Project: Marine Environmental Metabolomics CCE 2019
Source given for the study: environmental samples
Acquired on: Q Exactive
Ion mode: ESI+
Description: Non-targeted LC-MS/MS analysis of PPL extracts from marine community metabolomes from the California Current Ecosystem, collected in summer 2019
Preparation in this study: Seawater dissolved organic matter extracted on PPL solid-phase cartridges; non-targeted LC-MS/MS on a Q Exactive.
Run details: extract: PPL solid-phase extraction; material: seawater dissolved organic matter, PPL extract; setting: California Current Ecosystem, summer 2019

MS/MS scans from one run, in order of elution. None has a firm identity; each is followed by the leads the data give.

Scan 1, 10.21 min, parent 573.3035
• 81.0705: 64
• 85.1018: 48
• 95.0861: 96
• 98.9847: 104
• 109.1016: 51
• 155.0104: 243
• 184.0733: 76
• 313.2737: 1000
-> Ion formula C25H50O12P+; adduct and structure open. A better scan would help confirm this.

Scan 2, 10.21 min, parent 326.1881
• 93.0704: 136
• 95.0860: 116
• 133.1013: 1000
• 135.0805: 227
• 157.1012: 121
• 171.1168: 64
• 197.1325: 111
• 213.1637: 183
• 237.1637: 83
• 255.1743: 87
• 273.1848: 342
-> By mass alone: 135.0805 C9H11O+, 95.0860 C7H11+, 93.0704 C7H9+.

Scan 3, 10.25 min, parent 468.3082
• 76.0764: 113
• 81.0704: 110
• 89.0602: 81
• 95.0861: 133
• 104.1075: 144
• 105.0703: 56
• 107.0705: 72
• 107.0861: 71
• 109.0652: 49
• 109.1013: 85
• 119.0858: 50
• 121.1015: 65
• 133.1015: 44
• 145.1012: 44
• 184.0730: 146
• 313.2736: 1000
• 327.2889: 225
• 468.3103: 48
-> Best ion formula, uncertain: C22H47NO7P+.

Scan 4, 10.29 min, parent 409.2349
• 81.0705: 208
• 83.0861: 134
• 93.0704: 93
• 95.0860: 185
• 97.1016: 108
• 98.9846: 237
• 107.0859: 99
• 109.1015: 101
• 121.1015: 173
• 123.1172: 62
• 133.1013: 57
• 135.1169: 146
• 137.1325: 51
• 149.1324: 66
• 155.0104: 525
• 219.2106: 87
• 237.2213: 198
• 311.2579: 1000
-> Ion formula C19H38O7P+; adduct and structure open. Likely class: Glycerophospholipids.
Peaks:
  237.2213 = C16H29O+ loss of C3H9O6P
  219.2106 = C16H27+ loss of C3H11O7P
  155.0104 = C3H8O5P+
  149.1324 = C11H17+
  137.1325 = C10H17+
  135.1169 = C10H15+
  123.1172 = C9H15+
  109.1015 = C8H13+
  107.0859 = C8H11+
  98.9846 = H4O4P+
  97.1016 = C7H13+
  95.0860 = C7H11+
  93.0704 = C7H9+
  83.0861 = C6H11+
  81.0705 = C6H9+

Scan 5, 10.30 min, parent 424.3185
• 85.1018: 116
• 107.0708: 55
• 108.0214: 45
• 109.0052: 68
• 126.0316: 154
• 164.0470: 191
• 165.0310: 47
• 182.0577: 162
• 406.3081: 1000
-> Ion C21H47NO5P+, likely [M+H]+ of C21H46NO5P; structure open.

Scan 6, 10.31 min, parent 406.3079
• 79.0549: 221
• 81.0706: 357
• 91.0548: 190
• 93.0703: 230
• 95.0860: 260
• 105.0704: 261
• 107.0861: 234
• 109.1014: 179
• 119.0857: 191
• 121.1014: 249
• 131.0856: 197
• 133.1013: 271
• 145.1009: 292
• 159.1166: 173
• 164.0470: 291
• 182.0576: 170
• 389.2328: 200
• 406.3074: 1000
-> Best ion formula, uncertain: C21H45NO4P+. This ion alone may not settle the call.
Peaks:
  406.3074 = precursor
  182.0576 = C5H13NO4P+
  164.0470 = C5H11NO3P+
  159.1166 = C12H15+
  131.0856 = C10H11+
  119.0857 = C9H11+
  109.1014 = C8H13+
  107.0861 = C8H11+
  105.0704 = C8H9+
  95.0860 = C7H11+
  93.0703 = C7H9+
  91.0548 = C7H7+
  81.0706 = C6H9+
  79.0549 = C6H7+

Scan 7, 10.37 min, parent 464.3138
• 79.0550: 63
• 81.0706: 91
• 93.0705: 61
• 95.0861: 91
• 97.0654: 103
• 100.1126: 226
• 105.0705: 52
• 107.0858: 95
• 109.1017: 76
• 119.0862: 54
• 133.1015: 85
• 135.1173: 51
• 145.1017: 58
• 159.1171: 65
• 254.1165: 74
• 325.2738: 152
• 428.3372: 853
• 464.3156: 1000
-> By mass alone: 159.1171 C12H15+, 135.1173 C10H15+, 119.0862 C9H11+, 109.1017 C8H13+, 107.0858 C8H11+, 105.0705 C8H9+, 100.1126 C6H14N+, 97.0654 C6H9O+, 95.0861 C7H11+, 93.0705 C7H9+, 81.0706 C6H9+.

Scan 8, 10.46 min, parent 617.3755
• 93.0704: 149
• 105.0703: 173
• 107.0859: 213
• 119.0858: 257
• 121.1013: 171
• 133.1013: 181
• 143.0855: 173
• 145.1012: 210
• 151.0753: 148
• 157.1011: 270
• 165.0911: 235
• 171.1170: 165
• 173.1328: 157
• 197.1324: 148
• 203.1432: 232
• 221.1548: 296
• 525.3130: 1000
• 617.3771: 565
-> By mass alone: 173.1328 C13H17+, 171.1170 C13H15+, 143.0855 C11H11+, 119.0858 C9H11+, 107.0859 C8H11+, 105.0703 C8H9+, 93.0704 C7H9+.

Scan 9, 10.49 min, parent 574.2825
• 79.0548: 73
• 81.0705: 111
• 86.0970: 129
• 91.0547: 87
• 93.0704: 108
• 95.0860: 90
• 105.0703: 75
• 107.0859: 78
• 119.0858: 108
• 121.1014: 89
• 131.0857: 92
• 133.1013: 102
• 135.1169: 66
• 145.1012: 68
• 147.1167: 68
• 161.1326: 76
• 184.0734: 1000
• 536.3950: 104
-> By mass alone: 161.1326 C12H17+, 135.1169 C10H15+, 131.0857 C10H11+, 119.0858 C9H11+, 107.0859 C8H11+, 105.0703 C8H9+, 95.0860 C7H11+, 93.0704 C7H9+, 91.0547 C7H7+, 86.0970 C5H12N+, 81.0705 C6H9+, 79.0548 C6H7+.

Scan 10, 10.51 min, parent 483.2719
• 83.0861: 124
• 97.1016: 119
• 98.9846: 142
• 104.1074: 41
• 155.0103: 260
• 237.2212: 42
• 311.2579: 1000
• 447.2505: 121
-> Ion formula C22H44O9P+; adduct and structure open.

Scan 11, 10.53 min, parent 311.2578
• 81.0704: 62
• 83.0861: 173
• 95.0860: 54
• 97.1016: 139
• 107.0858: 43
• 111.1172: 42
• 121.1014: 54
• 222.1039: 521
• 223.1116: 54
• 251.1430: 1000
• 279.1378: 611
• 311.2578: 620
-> Best ion formula, uncertain: C19H35O3+. Much of the strong signal is not assigned to this ion.

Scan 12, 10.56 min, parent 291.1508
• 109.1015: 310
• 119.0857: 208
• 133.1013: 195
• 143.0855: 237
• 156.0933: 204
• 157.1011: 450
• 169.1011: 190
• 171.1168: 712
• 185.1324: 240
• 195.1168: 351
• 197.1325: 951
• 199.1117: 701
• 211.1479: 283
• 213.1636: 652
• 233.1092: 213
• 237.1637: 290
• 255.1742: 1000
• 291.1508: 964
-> Precursor loses HCl to 255.1742. By mass alone: 143.0855 C11H11+, 119.0857 C9H11+, 109.1015 C8H13+.

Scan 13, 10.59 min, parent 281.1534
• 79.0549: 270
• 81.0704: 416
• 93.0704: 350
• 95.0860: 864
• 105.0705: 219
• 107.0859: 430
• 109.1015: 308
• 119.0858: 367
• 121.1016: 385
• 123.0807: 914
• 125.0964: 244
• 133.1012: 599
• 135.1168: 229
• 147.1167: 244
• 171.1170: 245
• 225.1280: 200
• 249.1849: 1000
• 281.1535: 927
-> Ion formula C19H21O2+; adduct and structure open.
Peaks:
  281.1535 = precursor
  225.1280 = C16H17O+ loss of C3H4O
  171.1170 = C13H15+ loss of C6H6O2
  147.1167 = C11H15+ loss of C8H6O2
  135.1168 = C10H15+ loss of C9H6O2
  125.0964 = C8H13O+ loss of C11H8O
  123.0807 = C8H11O+ loss of C11H10O
  119.0858 = C9H11+ loss of C10H10O2
  109.1015 = C8H13+ loss of C11H8O2
  107.0859 = C8H11+ loss of C11H10O2
  105.0705 = C8H9+ loss of C11H12O2
  95.0860 = C7H11+ loss of C12H10O2
  93.0704 = C7H9+ loss of C12H12O2
  81.0704 = C6H9+
  79.0549 = C6H7+

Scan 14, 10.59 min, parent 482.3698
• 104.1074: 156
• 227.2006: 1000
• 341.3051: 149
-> Tentatively CCCCCCCCCCCC(=O)OCCOCCOCCOCCOCCOCCO or a related isomer (C24H48O8, [M+NH4]+). Likely class: Fatty Acyls.
Peaks:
  227.2006 = C14H27O2+
Candidates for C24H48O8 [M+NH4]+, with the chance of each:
  CCCCCCCCCCCC(=O)OCCOCCOCCOCCOCCOCCO (0.69)
  not listed (0.31)

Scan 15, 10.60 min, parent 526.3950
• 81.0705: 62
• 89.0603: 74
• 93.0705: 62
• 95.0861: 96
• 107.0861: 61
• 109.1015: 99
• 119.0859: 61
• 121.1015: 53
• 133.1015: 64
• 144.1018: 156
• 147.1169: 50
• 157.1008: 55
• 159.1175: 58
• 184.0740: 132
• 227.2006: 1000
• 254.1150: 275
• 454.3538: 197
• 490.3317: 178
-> Ion C26H56NO9+, likely [M+NH4]+ of C26H52O9; structure open. A better scan would help confirm this.
Peaks:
  454.3538 = C26H48NO5+ loss of H8O4
  254.1150 = C13H18O5+•
  227.2006 = C14H27O2+
  184.0740 = C9H12O4+•
  159.1175 = C12H15+
  157.1008 = C12H13+
  147.1169 = C11H15+
  119.0859 = C9H11+
  109.1015 = C8H13+
  107.0861 = C8H11+
  95.0861 = C7H11+
  93.0705 = C7H9+
  89.0603 = C4H9O2+
  81.0705 = C6H9+

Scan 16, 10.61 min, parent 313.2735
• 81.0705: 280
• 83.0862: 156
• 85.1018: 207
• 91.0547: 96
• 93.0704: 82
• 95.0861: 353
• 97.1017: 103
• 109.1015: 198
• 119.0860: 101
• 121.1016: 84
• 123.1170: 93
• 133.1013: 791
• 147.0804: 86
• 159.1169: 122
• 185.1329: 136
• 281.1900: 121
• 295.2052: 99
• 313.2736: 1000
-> Likely the lipid MG 16:0 (C19H38O4, [M+H-H2O]+).
Peaks:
  313.2736 = precursor
  159.1169 = C12H15+ loss of C7H22O3
  123.1170 = C9H15+ loss of C10H22O3
  119.0860 = C9H11+ loss of C10H26O3
  109.1015 = C8H13+
  97.1017 = C7H13+
  95.0861 = C7H11+
  93.0704 = C7H9+
  91.0547 = C7H7+
  85.1018 = C6H13+
  83.0862 = C6H11+
  81.0705 = C6H9+

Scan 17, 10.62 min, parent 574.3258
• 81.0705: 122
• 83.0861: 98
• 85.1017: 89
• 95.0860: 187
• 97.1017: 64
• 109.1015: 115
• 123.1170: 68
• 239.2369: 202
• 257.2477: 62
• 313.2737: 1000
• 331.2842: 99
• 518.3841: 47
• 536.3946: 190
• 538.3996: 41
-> Ion formula C25H52NO11S+; adduct and structure open.

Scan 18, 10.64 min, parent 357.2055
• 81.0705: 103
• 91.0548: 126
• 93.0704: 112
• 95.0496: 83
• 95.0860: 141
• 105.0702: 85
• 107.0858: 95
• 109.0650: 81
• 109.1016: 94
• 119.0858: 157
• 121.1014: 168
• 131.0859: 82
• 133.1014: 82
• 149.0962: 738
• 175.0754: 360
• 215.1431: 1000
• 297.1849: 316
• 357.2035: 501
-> Precursor loses C2H4O2 to 297.1849. Ranked ion formulas (unconfirmed): C22H29O4+ (90% of fragment height). Under C22H29O4+: fragment formulas: 297.1849 C20H25O2+, 215.1431 C15H19O+, 175.0754 C11H11O2+, 149.0962 C10H13O+, 131.0859 C10H11+, 119.0858 C9H11+, 109.1016 C8H13+, 109.0650 C7H9O+, 107.0858 C8H11+, 105.0702 C8H9+, 95.0860 C7H11+, 95.0496 C6H7O+, 93.0704 C7H9+, 91.0548 C7H7+, 81.0705 C6H9+.

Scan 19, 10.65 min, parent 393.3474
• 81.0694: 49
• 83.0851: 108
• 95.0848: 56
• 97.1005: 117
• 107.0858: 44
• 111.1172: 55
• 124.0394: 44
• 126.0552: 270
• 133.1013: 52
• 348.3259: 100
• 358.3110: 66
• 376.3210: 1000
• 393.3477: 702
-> Ion formula C24H45N2O2+; adduct and structure open.

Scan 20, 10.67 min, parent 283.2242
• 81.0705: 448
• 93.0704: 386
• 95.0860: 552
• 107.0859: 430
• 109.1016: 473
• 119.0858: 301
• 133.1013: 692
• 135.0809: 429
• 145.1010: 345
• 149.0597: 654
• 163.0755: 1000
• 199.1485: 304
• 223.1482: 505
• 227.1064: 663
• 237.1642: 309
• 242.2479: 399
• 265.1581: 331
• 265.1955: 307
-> Best ion formula, uncertain: C17H31O3+.

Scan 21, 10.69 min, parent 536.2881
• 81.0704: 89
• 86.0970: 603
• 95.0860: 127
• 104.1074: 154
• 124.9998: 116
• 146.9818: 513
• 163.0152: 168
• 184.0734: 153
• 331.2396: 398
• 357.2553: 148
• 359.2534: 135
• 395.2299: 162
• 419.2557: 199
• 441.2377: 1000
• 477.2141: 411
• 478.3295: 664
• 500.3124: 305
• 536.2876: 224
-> Precursor loses HCl to 500.3124. By mass alone: 104.1074 C5H14NO+, 95.0860 C7H11+, 86.0970 C5H12N+, 81.0704 C6H9+. Often a marker: 104.1074 (choline); isomers are possible.

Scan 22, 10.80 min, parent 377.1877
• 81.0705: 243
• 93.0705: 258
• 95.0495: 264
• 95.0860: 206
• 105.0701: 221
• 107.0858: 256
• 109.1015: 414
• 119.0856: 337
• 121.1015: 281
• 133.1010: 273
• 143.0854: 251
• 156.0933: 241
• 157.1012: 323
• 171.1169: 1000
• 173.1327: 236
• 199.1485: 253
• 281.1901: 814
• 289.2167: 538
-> By mass alone: 173.1327 C13H17+, 171.1169 C13H15+, 119.0856 C9H11+, 109.1015 C8H13+, 107.0858 C8H11+, 105.0701 C8H9+, 95.0860 C7H11+, 95.0495 C6H7O+, 93.0705 C7H9+, 81.0705 C6H9+.

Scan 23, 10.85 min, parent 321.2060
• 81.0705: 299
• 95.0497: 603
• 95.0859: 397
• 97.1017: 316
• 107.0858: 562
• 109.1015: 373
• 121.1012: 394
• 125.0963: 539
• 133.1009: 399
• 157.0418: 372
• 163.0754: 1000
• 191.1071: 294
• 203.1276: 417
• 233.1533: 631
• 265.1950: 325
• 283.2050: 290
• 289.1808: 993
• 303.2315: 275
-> Ion C19H29O4+, likely [M+H]+ of C19H28O4; structure open.
Peaks:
  289.1808 = C18H25O3+ loss of CH4O
  203.1276 = C10H19O4+ loss of C9H10
  191.1071 = C12H15O2+ loss of C7H14O2
  163.0754 = C10H11O2+ loss of C9H18O2
  125.0963 = C8H13O+ loss of C11H16O3
  109.1015 = C8H13+
  107.0858 = C8H11+
  97.1017 = C7H13+
  95.0859 = C7H11+
  95.0497 = C6H7O+
  81.0705 = C6H9+

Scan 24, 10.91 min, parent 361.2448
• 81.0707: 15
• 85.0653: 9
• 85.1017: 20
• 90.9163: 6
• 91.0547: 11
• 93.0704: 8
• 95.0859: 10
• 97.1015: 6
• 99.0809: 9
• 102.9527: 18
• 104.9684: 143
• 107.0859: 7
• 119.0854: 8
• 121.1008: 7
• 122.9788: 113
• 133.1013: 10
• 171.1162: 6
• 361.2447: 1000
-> By mass alone: 119.0854 C9H11+, 107.0859 C8H11+, 99.0809 C6H11O+, 95.0859 C7H11+, 93.0704 C7H9+, 91.0547 C7H7+, 85.1017 C6H13+, 85.0653 C5H9O+.

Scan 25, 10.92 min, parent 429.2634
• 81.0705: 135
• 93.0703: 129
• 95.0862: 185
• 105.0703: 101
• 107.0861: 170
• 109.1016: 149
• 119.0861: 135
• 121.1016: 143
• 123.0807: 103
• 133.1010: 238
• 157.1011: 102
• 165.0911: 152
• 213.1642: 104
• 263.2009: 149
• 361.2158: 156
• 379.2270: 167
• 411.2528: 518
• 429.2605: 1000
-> By mass alone: 123.0807 C8H11O+, 119.0861 C9H11+, 109.1016 C8H13+, 107.0861 C8H11+, 105.0703 C8H9+, 95.0862 C7H11+, 93.0703 C7H9+, 81.0705 C6H9+.
